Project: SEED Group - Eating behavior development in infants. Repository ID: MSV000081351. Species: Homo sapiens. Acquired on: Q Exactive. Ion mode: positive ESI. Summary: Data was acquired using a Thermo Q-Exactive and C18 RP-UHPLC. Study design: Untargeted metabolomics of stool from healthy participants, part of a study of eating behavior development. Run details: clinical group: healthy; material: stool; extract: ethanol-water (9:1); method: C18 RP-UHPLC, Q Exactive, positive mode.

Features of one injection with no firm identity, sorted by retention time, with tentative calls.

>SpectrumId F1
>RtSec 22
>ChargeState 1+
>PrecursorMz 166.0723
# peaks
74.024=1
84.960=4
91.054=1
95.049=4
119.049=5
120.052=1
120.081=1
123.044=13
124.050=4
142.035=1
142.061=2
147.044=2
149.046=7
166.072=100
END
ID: Ion formula probably C6H8N5O+.

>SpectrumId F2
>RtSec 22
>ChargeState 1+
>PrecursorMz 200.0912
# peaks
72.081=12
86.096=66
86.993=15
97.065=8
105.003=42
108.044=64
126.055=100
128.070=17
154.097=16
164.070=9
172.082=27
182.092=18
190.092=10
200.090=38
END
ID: Ion C9H14NO4+, likely [M+H]+ of C9H13NO4; structure open.
Fragment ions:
72.081 = C4H10N+ (loss of C5H4O4)
86.096 = C5H12N+ (loss of C4H2O4)
97.065 = C6H9O+ (loss of C3H5NO3)
108.044 = C6H6NO+ (loss of C3H8O3)
126.055 = C6H8NO2+ (loss of C3H6O2)
128.070 = C6H10NO2+ (loss of C3H4O2)
164.070 = C9H10NO2+ (loss of 2 H2O)
200.090 = C9H14NO4+ precursor

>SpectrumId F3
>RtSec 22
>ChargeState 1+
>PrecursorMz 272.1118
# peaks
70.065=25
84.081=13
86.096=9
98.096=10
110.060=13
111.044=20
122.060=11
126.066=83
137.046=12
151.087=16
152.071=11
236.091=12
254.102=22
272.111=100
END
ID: Mass differences fit H2O to 254.102, 2 H2O to 236.091, C6H10O5 to 110.060. Fragments with one fitting formula: 152.071 C8H10NO2+, 151.087 C8H11N2O+, 126.066 C5H8N3O+, 122.060 C7H8NO+, 111.044 C6H7O2+, 110.060 C6H8NO+, 98.096 C6H12N+, 86.096 C5H12N+, 84.081 C5H10N+, 70.065 C4H8N+. Commonly read as 84.081 (lysine or pipecolate immonium), 70.065 (proline immonium), though other structures fit. No confident formula. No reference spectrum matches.

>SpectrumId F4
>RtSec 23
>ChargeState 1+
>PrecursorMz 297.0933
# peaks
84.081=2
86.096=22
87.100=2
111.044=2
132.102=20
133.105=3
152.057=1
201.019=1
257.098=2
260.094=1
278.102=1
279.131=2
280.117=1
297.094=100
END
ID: Fragments with one fitting formula: 86.096 C5H12N+, 84.081 C5H10N+. Commonly read as 86.096 (leucine or isoleucine immonium), though other structures fit. Candidate ion formulas, none certain: C9H17N2O9+ (score 0.10, explains 55%). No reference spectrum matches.

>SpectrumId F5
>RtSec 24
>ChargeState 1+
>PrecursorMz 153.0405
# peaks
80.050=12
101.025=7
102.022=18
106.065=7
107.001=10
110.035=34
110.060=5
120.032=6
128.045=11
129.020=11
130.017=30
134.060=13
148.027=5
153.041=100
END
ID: Ion C5H5N4O2+, likely [M+H]+ of C5H4N4O2; structure open.

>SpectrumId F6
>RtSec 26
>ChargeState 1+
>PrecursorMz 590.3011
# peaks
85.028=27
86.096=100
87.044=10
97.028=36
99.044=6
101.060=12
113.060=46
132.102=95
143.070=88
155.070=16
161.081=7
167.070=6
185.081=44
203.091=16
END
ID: Candidate ion formulas, none certain: C24H48NO15+ (score 0.64, explains 100%). Assuming C24H48NO15+: main product ions: 203.091 C9H15O5+, 185.081 C9H13O4+, 167.070 C9H11O3+, 161.081 C7H13O4+, 155.070 C8H11O3+, 143.070 C7H11O3+, 113.060 C6H9O2+, 101.060 C5H9O2+, 99.044 C5H7O2+, 97.028 C5H5O2+, 87.044 C4H7O2+, 85.028 C4H5O2+. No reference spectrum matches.

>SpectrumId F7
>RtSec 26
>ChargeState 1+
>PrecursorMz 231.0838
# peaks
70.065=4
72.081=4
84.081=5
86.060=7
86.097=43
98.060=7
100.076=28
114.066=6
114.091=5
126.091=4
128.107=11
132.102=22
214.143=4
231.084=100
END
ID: Fragments with one fitting formula: 126.091 C7H12NO+, 100.076 C5H10NO+, 98.060 C5H8NO+, 86.060 C4H8NO+, 84.081 C5H10N+, 72.081 C4H10N+, 70.065 C4H8N+. No confident formula. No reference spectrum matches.

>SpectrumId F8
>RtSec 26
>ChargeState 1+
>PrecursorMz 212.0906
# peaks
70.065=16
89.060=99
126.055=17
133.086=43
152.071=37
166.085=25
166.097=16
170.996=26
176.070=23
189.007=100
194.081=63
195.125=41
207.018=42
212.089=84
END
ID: Mass differences fit H2O to 194.081, 2 H2O to 176.070, CH2O2 to 166.085, C2H4O2 to 152.071. Fragments with one fitting formula: 166.097 C8H12N3O+, 152.071 C8H10NO2+, 133.086 C6H13O3+, 126.055 C6H8NO2+, 89.060 C4H9O2+, 70.065 C4H8N+. Commonly read as 133.086 (polyethylene glycol unit), 89.060 (polyethylene glycol unit), 70.065 (proline immonium), though other structures fit. No confident formula. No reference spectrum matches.
